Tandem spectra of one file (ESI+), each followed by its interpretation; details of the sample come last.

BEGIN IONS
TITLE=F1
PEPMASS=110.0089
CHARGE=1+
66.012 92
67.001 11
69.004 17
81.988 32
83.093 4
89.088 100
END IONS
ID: Likely inorganic or metal-containing ion. A better scan would help confirm this. RT 295 s. CE 35.

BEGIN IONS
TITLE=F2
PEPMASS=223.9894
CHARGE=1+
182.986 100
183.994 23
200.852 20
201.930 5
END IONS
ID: Likely inorganic or metal-containing ion. RT 295 s. CE 35.

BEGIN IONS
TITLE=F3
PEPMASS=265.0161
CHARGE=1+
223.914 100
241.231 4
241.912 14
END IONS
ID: Likely inorganic or metal-containing ion. A better scan would help confirm this. RT 300 s. CE 35.

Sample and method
Listed for the study as a whole: Jatropha curcas, blank sample
Instrument: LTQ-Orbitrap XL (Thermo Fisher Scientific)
Sample metadata: tissue: fruit; isolate: KDRI2022_SE15_JC0003; organism: Jatropha curcas; dev stage: stage 3
Project: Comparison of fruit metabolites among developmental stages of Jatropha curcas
